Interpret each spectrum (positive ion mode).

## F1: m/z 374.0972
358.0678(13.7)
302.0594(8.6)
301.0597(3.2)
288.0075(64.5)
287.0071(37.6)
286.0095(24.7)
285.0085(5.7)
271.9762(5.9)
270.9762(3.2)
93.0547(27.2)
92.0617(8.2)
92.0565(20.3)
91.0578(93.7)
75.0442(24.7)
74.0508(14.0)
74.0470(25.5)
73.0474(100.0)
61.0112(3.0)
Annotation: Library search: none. No formula scored well. Low-mass fragments fit 93.0547 C3H9O3+, 75.0442 C3H7O2+. Observed at 1224 s.

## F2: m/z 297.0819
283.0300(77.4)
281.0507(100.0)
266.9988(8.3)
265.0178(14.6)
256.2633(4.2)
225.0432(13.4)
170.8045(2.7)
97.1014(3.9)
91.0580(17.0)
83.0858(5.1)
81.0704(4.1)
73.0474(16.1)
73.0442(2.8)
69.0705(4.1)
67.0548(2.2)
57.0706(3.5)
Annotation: Likely iron adduct ion: FeC10H25O4S+. Observed at 1224 s.

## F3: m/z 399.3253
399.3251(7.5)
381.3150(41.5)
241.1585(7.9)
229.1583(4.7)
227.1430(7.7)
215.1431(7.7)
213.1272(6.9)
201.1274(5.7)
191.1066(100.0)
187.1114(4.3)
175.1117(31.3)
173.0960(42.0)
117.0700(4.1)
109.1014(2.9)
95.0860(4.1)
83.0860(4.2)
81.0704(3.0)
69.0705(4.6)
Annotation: Fragment formulas: 241.1585 C17H21O+, 191.1066 C12H15O2+, 175.1117 C12H15O+, 173.0960 C12H13O+. Ion C27H43O2+, likely [M+H]+ of C27H42O2; structure open. Class: Steroids and steroid derivatives. Observed at 1227 s.
Possible structures for C27H42O2 [M+H]+ (probability): CC(C)CCCC(C)C1CCC2C3=C(CCC21C)C1(C)CCC(O)CC1=CC3=O (0.44); CC1=C(C=CC2=CCCC3(C)C2CCC3C(C)CCCC(C)C)CC(O)CC1=O (0.06); something else (0.50)

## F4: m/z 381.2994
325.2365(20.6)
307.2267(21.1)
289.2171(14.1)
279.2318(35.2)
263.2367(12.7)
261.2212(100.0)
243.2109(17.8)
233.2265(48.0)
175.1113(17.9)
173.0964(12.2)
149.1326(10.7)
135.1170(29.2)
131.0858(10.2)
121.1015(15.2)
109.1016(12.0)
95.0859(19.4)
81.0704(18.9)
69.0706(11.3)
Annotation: Tentative composition C23H41O4+. Observed at 1228 s.

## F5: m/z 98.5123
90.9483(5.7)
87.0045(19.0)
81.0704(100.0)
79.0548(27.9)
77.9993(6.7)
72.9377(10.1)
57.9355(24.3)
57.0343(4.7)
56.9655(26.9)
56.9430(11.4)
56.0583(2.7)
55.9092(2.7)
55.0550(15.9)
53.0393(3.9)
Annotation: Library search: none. No formula scored well. Observed at 1229 s.

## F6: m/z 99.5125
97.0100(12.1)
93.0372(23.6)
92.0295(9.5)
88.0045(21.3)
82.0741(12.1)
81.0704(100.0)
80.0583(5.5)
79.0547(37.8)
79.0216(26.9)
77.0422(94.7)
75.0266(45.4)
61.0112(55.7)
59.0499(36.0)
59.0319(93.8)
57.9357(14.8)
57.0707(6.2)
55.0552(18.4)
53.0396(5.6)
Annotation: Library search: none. No formula scored well. Observed at 1230 s.

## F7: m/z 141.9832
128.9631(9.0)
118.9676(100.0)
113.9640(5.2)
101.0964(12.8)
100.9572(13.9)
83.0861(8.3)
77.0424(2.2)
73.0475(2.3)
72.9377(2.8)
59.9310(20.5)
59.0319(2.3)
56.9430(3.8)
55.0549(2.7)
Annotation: Likely inorganic or metal-containing ion. Observed at 1234 s.

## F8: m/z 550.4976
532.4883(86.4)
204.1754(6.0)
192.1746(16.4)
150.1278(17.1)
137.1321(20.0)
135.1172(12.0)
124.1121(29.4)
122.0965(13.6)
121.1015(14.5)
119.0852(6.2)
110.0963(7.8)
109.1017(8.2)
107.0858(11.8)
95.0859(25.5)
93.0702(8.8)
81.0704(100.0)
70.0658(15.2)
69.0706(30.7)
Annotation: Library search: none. No formula scored well. Precursor loses H2O to 532.4883. Low-mass fragments fit 150.1278 C10H16N+, 124.1121 C8H14N+, 95.0859 C7H11+, 81.0704 C6H9+, 70.0658 C4H8N+. Observed at 1238 s.

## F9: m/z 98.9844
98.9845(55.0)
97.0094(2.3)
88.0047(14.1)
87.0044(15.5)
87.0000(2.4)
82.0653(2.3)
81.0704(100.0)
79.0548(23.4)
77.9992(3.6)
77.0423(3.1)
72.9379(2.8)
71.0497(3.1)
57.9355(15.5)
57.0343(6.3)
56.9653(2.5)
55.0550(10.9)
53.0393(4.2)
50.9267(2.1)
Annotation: The ion is H4O4P+. Possibly formed in the source. Some main peaks are unassigned, so the spectrum may be mixed. Observed at 1241 s.

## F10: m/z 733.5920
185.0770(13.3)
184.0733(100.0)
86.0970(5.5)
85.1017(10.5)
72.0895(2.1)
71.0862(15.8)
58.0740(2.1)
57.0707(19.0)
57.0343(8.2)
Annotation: Probably PE O-36:1, C41H82NO7P, as [M+H]+. The selected precursor is its M+1 isotope peak. Observed at 1242 s.

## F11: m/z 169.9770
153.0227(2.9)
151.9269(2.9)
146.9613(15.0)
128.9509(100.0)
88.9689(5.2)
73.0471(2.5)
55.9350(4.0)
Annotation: Likely inorganic or metal-containing ion. Observed at 1250 s.

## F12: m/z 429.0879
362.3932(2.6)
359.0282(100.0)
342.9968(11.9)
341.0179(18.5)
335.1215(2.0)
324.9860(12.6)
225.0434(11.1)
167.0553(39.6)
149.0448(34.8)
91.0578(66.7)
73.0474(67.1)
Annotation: Likely siloxane background ion. Observed at 1251 s.

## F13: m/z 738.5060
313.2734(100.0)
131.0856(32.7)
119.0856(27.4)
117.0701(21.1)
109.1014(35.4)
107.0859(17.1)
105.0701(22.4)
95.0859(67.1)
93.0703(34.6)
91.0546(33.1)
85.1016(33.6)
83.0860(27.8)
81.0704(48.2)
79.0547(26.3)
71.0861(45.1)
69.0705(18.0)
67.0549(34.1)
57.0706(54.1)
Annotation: Peaks explained: 95.0859 C7H11+, 57.0706 C4H9+. The ion is C41H73NO8P+. Class: Glycerophospholipids. Observed at 1252 s.

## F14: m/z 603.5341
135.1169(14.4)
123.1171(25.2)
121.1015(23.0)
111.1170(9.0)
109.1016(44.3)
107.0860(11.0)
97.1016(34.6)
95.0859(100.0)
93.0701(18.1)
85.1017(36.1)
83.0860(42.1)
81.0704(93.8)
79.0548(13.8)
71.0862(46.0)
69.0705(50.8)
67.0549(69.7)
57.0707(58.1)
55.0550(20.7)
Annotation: Fragments: 95.0859 C7H11+, 81.0704 C6H9+, 71.0862 C5H11+, 69.0705 C5H9+, 67.0549 C5H7+, 57.0707 C4H9+. Ion C39H71O4+, likely [M+H-H2O]+ of C39H72O5; structure open. Class: Glycerolipids. Observed at 1255 s.

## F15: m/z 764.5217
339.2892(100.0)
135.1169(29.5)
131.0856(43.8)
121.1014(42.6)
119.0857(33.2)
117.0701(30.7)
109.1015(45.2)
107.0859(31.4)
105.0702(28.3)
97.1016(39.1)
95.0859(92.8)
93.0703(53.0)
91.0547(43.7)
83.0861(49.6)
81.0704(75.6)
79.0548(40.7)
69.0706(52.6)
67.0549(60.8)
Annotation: The ion is C43H75NO8P+. Class: Glycerophospholipids. Observed at 1258 s.

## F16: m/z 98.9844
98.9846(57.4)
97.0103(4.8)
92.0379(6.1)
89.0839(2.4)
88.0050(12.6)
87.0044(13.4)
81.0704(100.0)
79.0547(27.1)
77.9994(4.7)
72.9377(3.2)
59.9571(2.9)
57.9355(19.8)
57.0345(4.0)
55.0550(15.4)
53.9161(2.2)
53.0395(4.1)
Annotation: Tentative composition H4O4P+. Possibly formed in the source. Some main peaks are unassigned, so the spectrum may be mixed. Observed at 1263 s.

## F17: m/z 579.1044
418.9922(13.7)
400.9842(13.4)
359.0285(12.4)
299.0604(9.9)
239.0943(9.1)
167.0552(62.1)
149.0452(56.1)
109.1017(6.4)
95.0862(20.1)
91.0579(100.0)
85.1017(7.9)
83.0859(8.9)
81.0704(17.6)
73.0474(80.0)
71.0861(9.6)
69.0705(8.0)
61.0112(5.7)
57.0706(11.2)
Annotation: Likely siloxane background ion. Observed at 1263 s.

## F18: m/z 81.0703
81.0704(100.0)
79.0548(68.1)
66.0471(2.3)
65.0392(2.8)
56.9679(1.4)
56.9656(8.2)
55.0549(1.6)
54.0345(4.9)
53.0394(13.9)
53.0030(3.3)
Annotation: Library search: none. No formula scored well. Precursor loses C2H4 to 53.0394. Low-mass fragments fit 79.0548 C6H7+. Observed at 1266 s.

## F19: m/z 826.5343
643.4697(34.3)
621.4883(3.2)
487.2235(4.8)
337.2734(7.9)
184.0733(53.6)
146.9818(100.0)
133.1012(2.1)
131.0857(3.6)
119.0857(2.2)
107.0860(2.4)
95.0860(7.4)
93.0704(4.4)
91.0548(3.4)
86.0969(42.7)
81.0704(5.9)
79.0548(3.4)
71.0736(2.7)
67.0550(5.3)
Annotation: Main product ions: 337.2734 C19H38NaO3+, 146.9818 C2H5NaO4P+, 95.0860 C7H11+, 86.0969 C5H12N+. Ion C46H78NNaO8P+, likely [M+Na]+ of C46H78NO8P; structure open. Class: Glycerophospholipids. Observed at 1267 s.

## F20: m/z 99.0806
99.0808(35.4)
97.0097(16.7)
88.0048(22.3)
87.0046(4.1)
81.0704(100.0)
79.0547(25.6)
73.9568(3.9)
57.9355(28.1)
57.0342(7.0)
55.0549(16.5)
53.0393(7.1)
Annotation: Ion C6H11O+, likely [M+H]+ of C6H10O; structure open. Observed at 1268 s.
Possible structures for C6H10O [M+H]+ (probability): Cyclohexanone, O=C1CCCCC1 (0.10); something else (0.90)

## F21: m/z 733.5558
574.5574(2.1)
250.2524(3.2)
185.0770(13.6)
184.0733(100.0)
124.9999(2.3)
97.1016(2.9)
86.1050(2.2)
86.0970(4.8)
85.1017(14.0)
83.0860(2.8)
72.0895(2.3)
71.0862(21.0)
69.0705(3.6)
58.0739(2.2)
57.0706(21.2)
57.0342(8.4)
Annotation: The ion is C40H79NO8P+. Class: Glycerophospholipids. The selected precursor is its M+1 isotope peak. Observed at 1271 s.

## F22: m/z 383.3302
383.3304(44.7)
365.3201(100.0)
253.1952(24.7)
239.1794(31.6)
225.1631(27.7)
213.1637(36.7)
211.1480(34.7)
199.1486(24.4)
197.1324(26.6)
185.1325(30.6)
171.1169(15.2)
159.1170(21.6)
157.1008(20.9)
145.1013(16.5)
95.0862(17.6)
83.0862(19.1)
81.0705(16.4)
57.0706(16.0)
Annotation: The ion is C27H43O+. Class: Steroids and steroid derivatives. Observed at 1281 s.

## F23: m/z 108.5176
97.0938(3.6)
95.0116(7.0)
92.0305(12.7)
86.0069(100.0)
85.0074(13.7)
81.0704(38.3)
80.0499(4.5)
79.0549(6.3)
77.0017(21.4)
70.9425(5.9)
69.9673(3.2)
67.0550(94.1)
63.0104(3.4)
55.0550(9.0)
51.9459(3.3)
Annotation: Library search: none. No formula scored well. Observed at 1285 s.

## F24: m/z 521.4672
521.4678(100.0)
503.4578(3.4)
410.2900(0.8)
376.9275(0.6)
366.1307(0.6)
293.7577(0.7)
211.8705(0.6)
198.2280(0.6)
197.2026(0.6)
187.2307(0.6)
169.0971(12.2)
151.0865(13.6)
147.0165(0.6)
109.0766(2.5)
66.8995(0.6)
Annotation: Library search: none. No formula scored well. Precursor loses H2O to 503.4578. Low-mass fragments fit 151.0865 C8H11N2O+, 109.0766 C6H9N2+. Observed at 1296 s.

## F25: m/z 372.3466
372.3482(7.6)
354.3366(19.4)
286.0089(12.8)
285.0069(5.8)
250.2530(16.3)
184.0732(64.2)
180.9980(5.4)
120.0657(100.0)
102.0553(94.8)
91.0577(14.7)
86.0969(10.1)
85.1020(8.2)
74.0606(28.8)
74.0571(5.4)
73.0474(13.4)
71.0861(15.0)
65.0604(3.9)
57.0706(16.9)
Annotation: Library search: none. No formula scored well. Precursor loses H2O to 354.3366. Low-mass fragments fit 120.0657 C4H10NO3+, 102.0553 C4H8NO2+, 86.0969 C5H12N+, 74.0606 C3H8NO+, 71.0861 C5H11+. Observed at 1297 s.

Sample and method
Sample origin: Caenorhabditis elegans
Instrument: Q Exactive HF
Sample metadata: material: spent medium (exo-metabolome); method: MS2 acquisition: top5; genotype: wild type (N2)
Study: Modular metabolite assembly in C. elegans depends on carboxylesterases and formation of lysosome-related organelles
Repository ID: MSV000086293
